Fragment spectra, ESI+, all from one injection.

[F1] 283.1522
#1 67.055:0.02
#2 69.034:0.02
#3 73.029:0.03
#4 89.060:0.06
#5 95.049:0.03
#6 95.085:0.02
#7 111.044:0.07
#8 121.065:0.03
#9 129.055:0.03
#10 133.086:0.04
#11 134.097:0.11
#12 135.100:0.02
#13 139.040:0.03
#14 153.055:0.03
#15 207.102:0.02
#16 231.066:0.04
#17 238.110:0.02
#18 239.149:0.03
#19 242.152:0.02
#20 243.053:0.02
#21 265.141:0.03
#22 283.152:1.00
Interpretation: Mass differences fit H2O to 265.141. Small ions: 134.097 C9H12N+, 133.086 C6H13O3+, 129.055 C6H9O3+, 121.065 C8H9O+, 95.085 C7H11+, 95.049 C6H7O+, 89.060 C4H9O2+, 73.029 C3H5O2+, 69.034 C4H5O+, 67.055 C5H7+. Possible markers: 133.086 (polyethylene glycol unit), 89.060 (polyethylene glycol unit). Formula: undetermined. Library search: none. Observed at 109 s.

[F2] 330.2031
#1 58.066:0.02
#2 70.065:0.13 = C4H8N+
#3 72.081:0.03
#4 74.060:0.08 = C3H8NO+
#5 84.045:0.03
#6 86.097:0.15 = C5H12N+
#7 101.071:0.13 = C4H9N2O+
#8 116.071:1.00 = C5H10NO2+
#9 117.074:0.03
#10 142.123:0.03
#11 143.118:0.07 = C7H15N2O+
#12 149.060:0.28 = C9H9O2+
#13 181.086:0.02
#14 187.145:0.84 = C9H19N2O2+
#15 188.148:0.07
#16 206.920:0.02
#17 215.139:0.19 = C10H19N2O3+
#18 273.266:0.02
#19 330.199:0.02
Interpretation: Likely formula C15H27N3O5 ([M+H]+, ion C15H28N3O5+). (p = 0.99). Observed at 108 s.
Possible structures for C15H27N3O5 [M+H]+ (probability): Thr-Ile-Pro, CCC(C)C(NC(=O)C(N)C(C)O)C(=O)N1CCCC1C(=O)O: 0.17 | Thr-Leu-Pro, CC(C)CC(NC(=O)C(N)C(C)O)C(=O)N1CCCC1C(=O)O: 0.09 | not listed: 0.74

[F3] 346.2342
#1 86.097:1.00 = C5H12N+
#2 87.100:0.07
#3 116.071:0.03
#4 120.066:0.03
#5 199.181:0.41 = C11H23N2O+
#6 200.185:0.05
#7 215.139:0.07 = C10H19N2O3+
#8 227.176:0.20 = C12H23N2O2+
#9 228.179:0.03
#10 233.150:0.08 = C10H21N2O4+
#11 328.223:0.04
Interpretation: [M+H]+ of C16H31N3O5; a weak lead is Leu-Leu-Thr, CC(C)CC(N)C(=O)NC(CC(C)C)C(=O)NC(C(=O)O)C(C)O or something close to it. Class: Polypeptides. (p = 0.50). Observed at 108 s.

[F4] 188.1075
#1 71.049:0.01 = C4H7O+
#2 79.054:0.01 = C6H7+
#3 81.070:0.03 = C6H9+
#4 83.086:0.02 = C6H11+
#5 93.070:0.01 = C7H9+
#6 95.086:0.05 = C7H11+
#7 97.101:0.01
#8 109.065:0.02 = C7H9O+
#9 111.044:0.02
#10 111.081:0.01 = C7H11O+
#11 123.081:0.11 = C8H11O+
#12 124.084:0.02
#13 125.096:0.03
#14 141.091:0.01
#15 151.076:0.04
#16 152.079:0.01
#17 153.091:0.01
#18 155.034:0.02
#19 162.055:0.02
#20 169.086:0.03
#21 171.065:0.02
#22 188.107:1.00 = precursor
Interpretation: Ion formula probably C12H14NO+. Another ion of the same compound would help confirm this. (p = 0.75). Observed at 108 s.

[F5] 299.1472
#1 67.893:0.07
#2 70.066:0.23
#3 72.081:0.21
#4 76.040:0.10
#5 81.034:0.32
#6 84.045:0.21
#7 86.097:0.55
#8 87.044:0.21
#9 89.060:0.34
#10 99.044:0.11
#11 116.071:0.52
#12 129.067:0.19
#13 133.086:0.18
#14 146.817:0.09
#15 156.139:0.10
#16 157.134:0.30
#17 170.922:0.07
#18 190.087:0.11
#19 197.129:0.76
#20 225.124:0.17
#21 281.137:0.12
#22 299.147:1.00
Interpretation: Mass differences fit H2O to 281.137. Small ions: 157.134 C8H17N2O+, 156.139 C9H18NO+, 133.086 C6H13O3+, 129.067 C5H9N2O2+, 116.071 C5H10NO2+, 99.044 C5H7O2+, 89.060 C4H9O2+, 87.044 C4H7O2+, 86.097 C5H12N+, 84.045 C4H6NO+, 81.034 C5H5O+, 76.040 C2H6NO2+, 72.081 C4H10N+, 70.066 C4H8N+. Possible markers: 133.086 (polyethylene glycol unit), 89.060 (polyethylene glycol unit), 86.097 (leucine or isoleucine immonium). Formula: undetermined. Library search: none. Observed at 106 s.

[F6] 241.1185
#1 84.081:0.32 = C5H10N+
#2 99.044:0.06 = C5H7O2+
#3 123.044:0.04
#4 124.039:0.10 = C6H6NO2+
#5 125.096:0.04
#6 130.087:0.14 = C6H12NO2+
#7 134.097:1.00 = C9H12N+
#8 135.100:0.11
#9 137.060:0.04
#10 149.060:0.04
#11 151.076:0.05 = C9H11O2+
#12 161.060:0.19 = C10H9O2+
#13 167.071:0.06 = C9H11O3+
#14 179.071:0.72 = C10H11O3+
#15 195.114:0.04 = C10H15N2O2+
#16 196.097:0.07 = C10H14NO3+
#17 197.129:0.51 = C10H17N2O2+
#18 198.133:0.05
#19 207.065:0.58
#20 208.069:0.05
#21 224.092:0.07 = C11H14NO4+
#22 225.076:0.13
Interpretation: Ion formula probably C11H17N2O4+. (p = 0.89). Observed at 113 s.

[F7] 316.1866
#1 60.045:0.02
#2 69.070:0.03
#3 70.065:0.12 = C4H8N+
#4 86.097:1.00 = C5H12N+
#5 87.044:0.14 = C4H7O2+
#6 87.055:0.07 = C3H7N2O+
#7 87.100:0.05
#8 116.071:1.00 = C5H10NO2+
#9 117.074:0.05
#10 125.024:0.02
#11 149.060:0.05 = C9H9O2+
#12 173.129:0.54 = C8H17N2O2+
#13 174.133:0.04
#14 175.097:0.04
#15 197.129:0.03
#16 199.181:0.27 = C11H23N2O+
#17 200.185:0.04
#18 201.124:0.09 = C9H17N2O3+
#19 203.139:0.10 = C9H19N2O3+
#20 227.176:0.14 = C12H23N2O2+
Interpretation: [M+H]+ of C14H25N3O5; a weak lead is Ser-Leu-Pro, CC(C)CC(NC(=O)C(N)CO)C(=O)N1CCCC1C(=O)O or something close to it. (p = 0.52). Observed at 107 s.
Possible structures for C14H25N3O5 [M+H]+ (probability): Ser-Ile-Pro, CCC(C)C(NC(=O)C(N)CO)C(=O)N1CCCC1C(=O)O: 0.17 | Ser-Leu-Pro, CC(C)CC(NC(=O)C(N)CO)C(=O)N1CCCC1C(=O)O: 0.05 | Ile-Ser-Pro, CCC(C)C(N)C(=O)NC(CO)C(=O)N1CCCC1C(=O)O: 0.05 | not listed: 0.73

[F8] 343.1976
#1 70.065:0.21 = C4H8N+
#2 86.097:0.59 = C5H12N+
#3 87.044:0.13 = C4H7O2+
#4 87.055:0.04
#5 87.100:0.04
#6 89.060:0.08 = C4H9O2+
#7 98.024:0.03
#8 105.034:0.04
#9 116.071:0.43 = C5H10NO2+
#10 138.092:0.05 = C8H12NO+
#11 141.103:0.05 = C7H13N2O+
#12 155.118:0.18 = C8H15N2O+
#13 163.076:0.09 = C10H11O2+
#14 175.097:0.04 = C8H15O4+
#15 183.113:0.19 = C9H15N2O2+
#16 185.092:0.04 = C8H13N2O3+
#17 200.140:1.00 = C9H18N3O2+
#18 201.124:0.06 = C9H17N2O3+
#19 201.143:0.13
#20 228.135:0.21 = C10H18N3O3+
#21 229.155:0.05 = C11H21N2O3+
#22 327.165:0.03
Interpretation: [M+H]+ of C15H26N4O5; a weak lead is Asn-Leu-Pro, CC(C)CC(NC(=O)C(N)CC(N)=O)C(=O)N1CCCC1C(=O)O or something close to it. (p = 0.52). Observed at 109 s.
Possible structures for C15H26N4O5 [M+H]+ (probability): Asn-Ile-Pro, CCC(C)C(NC(=O)C(N)CC(N)=O)C(=O)N1CCCC1C(=O)O: 0.27 | Asn-Leu-Pro, CC(C)CC(NC(=O)C(N)CC(N)=O)C(=O)N1CCCC1C(=O)O: 0.09 | not listed: 0.64

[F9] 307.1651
#1 69.070:0.06 = C5H9+
#2 70.066:0.35 = C4H8N+
#3 72.081:0.04 = C4H10N+
#4 81.034:0.04 = C5H5O+
#5 84.081:0.05 = C5H10N+
#6 85.065:0.06 = C5H9O+
#7 86.097:0.12 = C5H12N+
#8 96.044:0.27 = C5H6NO+
#9 97.065:0.06 = C6H9O+
#10 99.044:0.05 = C5H7O2+
#11 109.101:0.05 = C8H13+
#12 114.055:0.31 = C5H8NO2+
#13 116.071:0.62 = C5H10NO2+
#14 120.081:0.05 = C8H10N+
#15 125.096:0.05 = C8H13O+
#16 146.060:0.09 = C9H8NO+
#17 151.112:0.06 = C10H15O+
#18 166.123:0.07 = C10H16NO+
#19 209.154:0.23 = C13H21O2+
#20 211.106:0.06
#21 227.165:0.09
#22 307.165:1.00 = precursor
Interpretation: Ion formula probably C16H23N2O4+. (p = 0.59). Observed at 115 s.

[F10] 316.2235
#1 55.055:0.03
#2 70.065:0.03
#3 72.081:1.00 = C4H10N+
#4 73.084:0.05
#5 86.097:0.09 = C5H12N+
#6 87.044:0.13 = C4H7O2+
#7 116.071:0.14 = C5H10NO2+
#8 118.086:0.03
#9 171.149:0.71 = C9H19N2O+
#10 172.153:0.07
#11 173.129:0.07 = C8H17N2O2+
#12 199.145:0.31 = C10H19N2O2+
#13 199.181:0.03
#14 200.148:0.02
#15 217.155:0.07 = C10H21N2O3+
Interpretation: Likely CC(C)C(N)C(=O)NC(C(=O)NC(C(=O)O)C(C)C)C(C)C or a close isomer (C15H29N3O4, [M+H]+). (p = 0.71). Observed at 117 s.
Possible structures for C15H29N3O4 [M+H]+ (probability): CC(C)C(N)C(=O)NC(C(=O)NC(C(=O)O)C(C)C)C(C)C: 0.71 | not listed: 0.29

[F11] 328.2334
#1 70.065:0.16
#2 72.081:0.15
#3 86.097:0.27
#4 87.044:0.06 = C4H7O2+
#5 89.060:0.93 = C4H9O2+
#6 103.039:0.06 = C4H7O3+
#7 114.092:0.09
#8 116.071:0.58
#9 120.045:0.10
#10 133.086:0.68 = C6H13O3+
#11 166.050:0.09
#12 177.112:0.26 = C8H17O4+
#13 185.165:0.07
#14 186.149:0.07
#15 187.144:0.28
#16 195.123:0.05 = C8H19O5+
#17 215.139:0.08
#18 234.017:0.07
#19 262.011:0.11
#20 283.175:1.00 = C12H27O7+
#21 284.179:0.08
#22 328.233:0.06 = precursor
Interpretation: Ion formula probably C14H34NO7+. (p = 0.70). Observed at 117 s.

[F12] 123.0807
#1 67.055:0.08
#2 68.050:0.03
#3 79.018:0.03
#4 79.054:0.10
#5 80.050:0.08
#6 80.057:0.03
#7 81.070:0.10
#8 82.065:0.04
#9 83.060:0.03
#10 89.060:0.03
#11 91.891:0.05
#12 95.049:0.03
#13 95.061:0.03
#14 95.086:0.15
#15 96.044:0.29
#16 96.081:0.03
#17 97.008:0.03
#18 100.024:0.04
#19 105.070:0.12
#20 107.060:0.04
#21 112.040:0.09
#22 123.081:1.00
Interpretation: Composition C8H11O+; not identified further. Observed at 107 s.

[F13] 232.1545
#1 72.081:0.31 = C4H10N+
#2 84.960:0.14
#3 85.065:0.12 = C5H9O+
#4 86.097:0.47 = C5H12N+
#5 91.892:0.14
#6 93.070:0.15 = C7H9+
#7 95.049:0.18 = C6H7O+
#8 99.044:0.55 = C5H7O2+
#9 102.055:0.72 = C4H8NO2+
#10 114.091:0.28 = C6H12NO+
#11 127.076:0.16 = C7H11O2+
#12 128.107:0.30 = C7H14NO+
#13 132.102:0.13 = C6H14NO2+
#14 137.060:0.20 = C8H9O2+
#15 139.076:0.13 = C8H11O2+
#16 146.060:0.19
#17 151.076:0.15 = C9H11O2+
#18 155.071:0.18 = C8H11O3+
#19 188.071:1.00
#20 192.886:0.12
#21 197.081:0.21
#22 215.092:0.16
Interpretation: Ion formula probably C11H22NO4+. (p = 0.85). Observed at 106 s.

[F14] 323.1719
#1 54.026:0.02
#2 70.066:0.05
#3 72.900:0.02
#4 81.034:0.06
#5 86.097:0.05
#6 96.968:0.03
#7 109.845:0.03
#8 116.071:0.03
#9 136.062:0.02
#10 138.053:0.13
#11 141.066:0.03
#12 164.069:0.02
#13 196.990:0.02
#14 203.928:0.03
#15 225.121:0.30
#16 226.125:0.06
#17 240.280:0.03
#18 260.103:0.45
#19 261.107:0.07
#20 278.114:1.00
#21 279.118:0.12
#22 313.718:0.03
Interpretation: Mass differences fit C2H7N to 278.114. Small ions: 86.097 C5H12N+, 81.034 C5H5O+, 70.066 C4H8N+. Tentative formulas, best first: C15H23N4O4+ (47% of fragment height). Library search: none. Observed at 114 s.

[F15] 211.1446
#1 95.086:0.19 = C7H11+
#2 99.044:0.12 = C5H7O2+
#3 99.081:0.17 = C6H11O+
#4 105.034:0.59 = C7H5O+
#5 107.086:0.20 = C8H11+
#6 109.101:0.14 = C8H13+
#7 125.071:0.17 = C6H9N2O+
#8 149.060:1.00
#9 150.063:0.12
#10 153.091:0.18 = C9H13O2+
#11 165.091:0.16 = C10H13O2+
#12 165.102:0.23 = C9H13N2O+
#13 166.086:0.17 = C9H12NO2+
#14 167.070:0.22
#15 169.097:0.24 = C8H13N2O2+
#16 193.086:0.14
#17 193.098:0.24
#18 193.134:0.47 = C11H17N2O+
#19 194.082:0.14
#20 194.118:0.14 = C11H16NO2+
#21 195.124:0.13
#22 211.144:0.78 = precursor
Interpretation: Ion formula probably C11H19N2O2+. (p = 0.87). Observed at 116 s.

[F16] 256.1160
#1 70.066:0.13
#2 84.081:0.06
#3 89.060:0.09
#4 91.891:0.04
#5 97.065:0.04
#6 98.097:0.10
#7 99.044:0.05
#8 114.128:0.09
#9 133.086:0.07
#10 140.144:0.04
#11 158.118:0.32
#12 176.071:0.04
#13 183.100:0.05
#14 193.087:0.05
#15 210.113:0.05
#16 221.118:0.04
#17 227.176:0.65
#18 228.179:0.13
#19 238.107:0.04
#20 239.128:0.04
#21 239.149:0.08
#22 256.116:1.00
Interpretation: Ion formula probably C10H19NNaO5+. This scan alone may not settle the call. Observed at 115 s.

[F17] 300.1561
#1 69.070:0.04 = C5H9+
#2 70.066:0.13 = C4H8N+
#3 76.040:0.10 = C2H6NO2+
#4 84.045:0.22 = C4H6NO+
#5 86.097:0.52 = C5H12N+
#6 87.100:0.02
#7 89.060:0.03
#8 116.071:0.04 = C5H10NO2+
#9 129.066:0.33 = C5H9N2O2+
#10 141.066:0.02
#11 141.103:0.04 = C7H13N2O+
#12 169.097:0.03
#13 169.134:0.03
#14 197.129:1.00 = C10H17N2O2+
#15 198.132:0.10
#16 225.124:0.13 = C11H17N2O3+
Interpretation: Likely formula C13H21N3O5 ([M+H]+, ion C13H22N3O5+). (p = 0.80). Observed at 110 s.

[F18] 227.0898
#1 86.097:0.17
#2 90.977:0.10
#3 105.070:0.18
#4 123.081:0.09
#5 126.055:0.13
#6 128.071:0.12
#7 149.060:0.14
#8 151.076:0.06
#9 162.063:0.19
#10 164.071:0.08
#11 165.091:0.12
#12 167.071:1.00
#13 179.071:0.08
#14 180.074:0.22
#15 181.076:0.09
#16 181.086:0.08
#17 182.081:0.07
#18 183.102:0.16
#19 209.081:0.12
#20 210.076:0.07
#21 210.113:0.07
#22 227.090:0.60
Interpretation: Small ions: 123.081 C8H11O+, 105.070 C8H9+. Formula: undetermined. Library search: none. Observed at 110 s.

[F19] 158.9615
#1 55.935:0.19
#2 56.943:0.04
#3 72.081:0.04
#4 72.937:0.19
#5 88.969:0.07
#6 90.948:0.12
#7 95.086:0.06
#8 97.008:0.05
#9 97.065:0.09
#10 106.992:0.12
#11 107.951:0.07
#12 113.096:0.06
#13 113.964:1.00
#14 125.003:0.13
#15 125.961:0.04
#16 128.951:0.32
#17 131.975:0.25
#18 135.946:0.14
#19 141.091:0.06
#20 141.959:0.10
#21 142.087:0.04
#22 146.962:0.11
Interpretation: Reads as inorganic or metal-containing ion. (p = 0.80). Observed at 108 s.

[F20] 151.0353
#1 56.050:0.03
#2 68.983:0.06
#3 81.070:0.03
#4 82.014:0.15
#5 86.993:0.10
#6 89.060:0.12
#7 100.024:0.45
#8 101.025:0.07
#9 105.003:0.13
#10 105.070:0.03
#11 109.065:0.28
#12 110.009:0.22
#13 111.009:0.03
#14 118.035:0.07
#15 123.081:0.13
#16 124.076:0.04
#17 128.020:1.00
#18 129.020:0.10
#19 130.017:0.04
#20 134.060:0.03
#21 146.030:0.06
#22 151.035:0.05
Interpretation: Probably not a sample metabolite as such: magnesium adduct ion, MgC5H7N2O2+. (p = 0.79). Observed at 116 s.

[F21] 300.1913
#1 70.065:0.08 = C4H8N+
#2 86.097:0.18 = C5H12N+
#3 89.060:1.00
#4 90.063:0.04
#5 116.071:0.48 = C5H10NO2+
#6 117.074:0.03
#7 133.086:0.48
#8 134.090:0.03
#9 157.134:0.18 = C8H17N2O+
#10 177.113:0.13
#11 185.129:0.06 = C9H17N2O2+
#12 195.123:0.02
#13 197.129:0.03
#14 283.175:0.30
#15 284.179:0.05
Interpretation: Ion formula probably C14H26N3O4+. (p = 0.70). Observed at 115 s.

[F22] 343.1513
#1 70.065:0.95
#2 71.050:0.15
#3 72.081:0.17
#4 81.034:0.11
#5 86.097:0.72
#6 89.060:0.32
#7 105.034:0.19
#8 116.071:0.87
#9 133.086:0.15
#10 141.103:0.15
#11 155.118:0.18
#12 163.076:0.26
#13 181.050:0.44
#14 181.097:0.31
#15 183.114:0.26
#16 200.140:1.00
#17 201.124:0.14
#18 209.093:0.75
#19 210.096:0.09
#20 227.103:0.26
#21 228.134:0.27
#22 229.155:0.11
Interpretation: Small ions: 155.118 C8H15N2O+, 141.103 C7H13N2O+, 133.086 C6H13O3+, 116.071 C5H10NO2+, 89.060 C4H9O2+, 86.097 C5H12N+, 81.034 C5H5O+, 72.081 C4H10N+, 71.050 C4H7O+, 70.065 C4H8N+. Possible markers: 89.060 (polyethylene glycol unit), 86.097 (leucine or isoleucine immonium), 70.065 (proline immonium). Formula: undetermined. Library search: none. Observed at 116 s.

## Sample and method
Species: Homo sapiens
Mass spectrometer: Q Exactive
Study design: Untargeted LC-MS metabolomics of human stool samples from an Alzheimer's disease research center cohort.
Sample metadata: material: stool
Title: U19 Stanford ADRC Samples
